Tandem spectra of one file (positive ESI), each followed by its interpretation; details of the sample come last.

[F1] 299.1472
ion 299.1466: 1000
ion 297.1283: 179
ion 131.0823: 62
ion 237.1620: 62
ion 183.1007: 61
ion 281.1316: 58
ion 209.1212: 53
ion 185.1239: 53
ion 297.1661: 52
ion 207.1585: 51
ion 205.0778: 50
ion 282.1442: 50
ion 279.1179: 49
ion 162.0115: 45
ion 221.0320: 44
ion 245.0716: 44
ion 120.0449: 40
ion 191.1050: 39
Best ion formula, uncertain: C13H24NaO6+. A better scan would help confirm this. Elutes at 143 s.

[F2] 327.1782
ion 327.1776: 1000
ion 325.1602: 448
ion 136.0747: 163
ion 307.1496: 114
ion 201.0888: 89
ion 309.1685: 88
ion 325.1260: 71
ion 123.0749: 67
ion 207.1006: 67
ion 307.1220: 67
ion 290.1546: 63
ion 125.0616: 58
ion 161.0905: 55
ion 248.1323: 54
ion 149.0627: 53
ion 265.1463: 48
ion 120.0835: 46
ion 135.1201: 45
Mass differences fit H2O to 309.1685. Elutes at 156 s.

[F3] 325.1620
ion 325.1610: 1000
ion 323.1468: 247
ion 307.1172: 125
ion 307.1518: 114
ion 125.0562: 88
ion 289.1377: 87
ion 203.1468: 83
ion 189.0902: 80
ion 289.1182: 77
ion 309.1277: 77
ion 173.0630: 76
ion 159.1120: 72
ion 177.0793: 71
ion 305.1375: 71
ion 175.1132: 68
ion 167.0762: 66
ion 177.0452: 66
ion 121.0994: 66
Best ion formula, uncertain: C15H26NaO6+. A better scan would help confirm this. Elutes at 164 s.

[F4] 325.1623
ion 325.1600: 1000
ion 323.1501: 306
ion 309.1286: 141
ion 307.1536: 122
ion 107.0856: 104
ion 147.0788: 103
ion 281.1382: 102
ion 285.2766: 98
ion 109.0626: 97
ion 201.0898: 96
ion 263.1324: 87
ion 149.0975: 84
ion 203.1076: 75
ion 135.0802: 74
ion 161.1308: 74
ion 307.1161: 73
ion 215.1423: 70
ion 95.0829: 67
Best ion formula, uncertain: C15H26NaO6+. A better scan would help confirm this. Elutes at 166 s.

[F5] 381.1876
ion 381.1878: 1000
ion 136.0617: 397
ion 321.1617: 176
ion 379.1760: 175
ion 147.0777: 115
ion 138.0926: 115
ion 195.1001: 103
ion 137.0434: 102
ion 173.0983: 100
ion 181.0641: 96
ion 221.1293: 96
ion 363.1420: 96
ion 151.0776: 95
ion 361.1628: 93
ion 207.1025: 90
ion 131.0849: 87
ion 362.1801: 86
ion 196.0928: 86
Best ion formula, uncertain: C18H30NaO7+. This ion alone may not settle the call. Elutes at 177 s.

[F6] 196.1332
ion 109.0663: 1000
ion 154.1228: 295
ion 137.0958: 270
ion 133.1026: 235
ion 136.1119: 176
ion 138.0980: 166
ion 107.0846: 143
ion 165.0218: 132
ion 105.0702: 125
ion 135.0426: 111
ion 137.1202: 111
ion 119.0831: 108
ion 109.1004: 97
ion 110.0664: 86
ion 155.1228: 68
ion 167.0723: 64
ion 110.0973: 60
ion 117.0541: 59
Mass differences fit C2H2O to 154.1228, C2H4O2 to 136.1119, C3H9NO2 to 105.0702. By mass alone: 154.1228 C9H16NO+, 136.1119 C9H14N+, 109.1004 C8H13+, 105.0702 C8H9+. Elutes at 178 s.

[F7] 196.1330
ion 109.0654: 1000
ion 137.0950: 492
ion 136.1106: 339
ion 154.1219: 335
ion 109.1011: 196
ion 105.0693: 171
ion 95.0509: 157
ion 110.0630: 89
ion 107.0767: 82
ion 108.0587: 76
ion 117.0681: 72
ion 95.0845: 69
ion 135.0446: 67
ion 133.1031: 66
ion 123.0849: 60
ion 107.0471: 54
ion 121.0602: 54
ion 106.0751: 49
The ion is C11H18NO2+. A better scan would help confirm this. Confidence 0.98. Elutes at 180 s.
Peak formulas, by exact mass: 154.1219 C9H16NO+ (loss of C2H2O); 137.0950 C9H13O+ (loss of C2H5NO); 109.1011 C8H13+ (loss of C3H5NO2); 109.0654 C7H9O+ (loss of C4H9NO); 105.0693 C8H9+ (loss of C3H9NO2); 95.0845 C7H11+ (loss of C4H7NO2)

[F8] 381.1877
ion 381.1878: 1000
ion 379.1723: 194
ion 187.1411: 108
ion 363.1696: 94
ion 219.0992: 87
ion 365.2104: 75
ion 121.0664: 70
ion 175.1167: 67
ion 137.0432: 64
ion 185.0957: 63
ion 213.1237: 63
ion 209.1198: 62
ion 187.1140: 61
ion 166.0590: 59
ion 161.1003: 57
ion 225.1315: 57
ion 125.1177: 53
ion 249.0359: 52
Best ion formula, uncertain: C18H30NaO7+. This ion alone may not settle the call. Elutes at 182 s.

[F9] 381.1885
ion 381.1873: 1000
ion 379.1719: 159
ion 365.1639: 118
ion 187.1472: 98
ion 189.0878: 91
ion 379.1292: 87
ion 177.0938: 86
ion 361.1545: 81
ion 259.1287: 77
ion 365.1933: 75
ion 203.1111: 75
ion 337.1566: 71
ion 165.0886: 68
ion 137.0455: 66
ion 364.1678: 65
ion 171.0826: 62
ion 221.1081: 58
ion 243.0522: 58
Best ion formula, uncertain: C18H30NaO7+. This ion alone may not settle the call. Elutes at 183 s.

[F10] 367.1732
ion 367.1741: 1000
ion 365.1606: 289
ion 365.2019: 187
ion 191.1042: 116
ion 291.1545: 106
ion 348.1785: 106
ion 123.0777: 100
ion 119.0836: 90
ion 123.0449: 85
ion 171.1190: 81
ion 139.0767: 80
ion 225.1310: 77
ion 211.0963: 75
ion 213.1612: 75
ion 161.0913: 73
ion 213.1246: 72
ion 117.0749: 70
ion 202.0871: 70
Best ion formula, uncertain: C19H27O7+. A better scan would help confirm this. Elutes at 183 s.

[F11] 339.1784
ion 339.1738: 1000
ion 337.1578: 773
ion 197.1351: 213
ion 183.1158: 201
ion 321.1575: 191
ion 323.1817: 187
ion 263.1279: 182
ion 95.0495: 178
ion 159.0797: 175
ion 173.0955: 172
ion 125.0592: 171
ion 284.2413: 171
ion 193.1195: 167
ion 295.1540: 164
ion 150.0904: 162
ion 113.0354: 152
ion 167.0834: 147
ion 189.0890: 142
By mass alone: 95.0495 C6H7O+. Elutes at 185 s.

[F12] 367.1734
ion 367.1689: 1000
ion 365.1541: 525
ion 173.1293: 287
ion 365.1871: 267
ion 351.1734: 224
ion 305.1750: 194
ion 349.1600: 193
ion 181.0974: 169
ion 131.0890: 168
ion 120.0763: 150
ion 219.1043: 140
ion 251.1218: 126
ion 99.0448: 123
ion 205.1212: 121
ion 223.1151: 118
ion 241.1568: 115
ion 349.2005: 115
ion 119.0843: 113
Mass differences fit C6H10O5 to 205.1212. Elutes at 185 s.

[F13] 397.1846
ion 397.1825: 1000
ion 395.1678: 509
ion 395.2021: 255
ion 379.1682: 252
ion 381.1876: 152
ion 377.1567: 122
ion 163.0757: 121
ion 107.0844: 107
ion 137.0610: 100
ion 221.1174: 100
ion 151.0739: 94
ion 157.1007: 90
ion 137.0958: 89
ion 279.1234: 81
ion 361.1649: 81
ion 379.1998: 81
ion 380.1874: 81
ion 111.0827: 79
Mass differences fit 2 H2O to 361.1649. By mass alone: 157.1007 C12H13+. Elutes at 186 s.

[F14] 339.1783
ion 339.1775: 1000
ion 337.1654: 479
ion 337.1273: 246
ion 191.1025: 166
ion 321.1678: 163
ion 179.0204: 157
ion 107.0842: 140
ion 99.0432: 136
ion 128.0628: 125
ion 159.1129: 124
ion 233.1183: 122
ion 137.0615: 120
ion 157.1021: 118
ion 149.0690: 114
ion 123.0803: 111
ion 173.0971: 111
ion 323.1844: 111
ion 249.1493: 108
Best ion formula, uncertain: C16H28NaO6+. A better scan would help confirm this. Elutes at 186 s.

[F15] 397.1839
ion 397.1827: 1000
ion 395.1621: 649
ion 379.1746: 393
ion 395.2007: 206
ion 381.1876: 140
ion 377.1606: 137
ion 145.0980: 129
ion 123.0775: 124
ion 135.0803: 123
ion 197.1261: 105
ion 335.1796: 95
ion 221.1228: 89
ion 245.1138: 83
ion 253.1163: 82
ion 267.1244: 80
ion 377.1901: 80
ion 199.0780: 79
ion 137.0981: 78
Mass differences fit H2O to 379.1746. By mass alone: 135.0803 C9H11O+. Elutes at 189 s.

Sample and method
Source: Atta texana
MS platform: maXis
Study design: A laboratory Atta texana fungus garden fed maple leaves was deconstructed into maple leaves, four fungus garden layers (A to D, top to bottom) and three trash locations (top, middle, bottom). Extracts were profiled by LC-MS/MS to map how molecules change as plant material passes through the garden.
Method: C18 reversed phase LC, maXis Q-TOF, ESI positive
Material: fungus garden
Extract: dichloromethane-methanol (2:1)
Setting: fungus garden layer C
Study: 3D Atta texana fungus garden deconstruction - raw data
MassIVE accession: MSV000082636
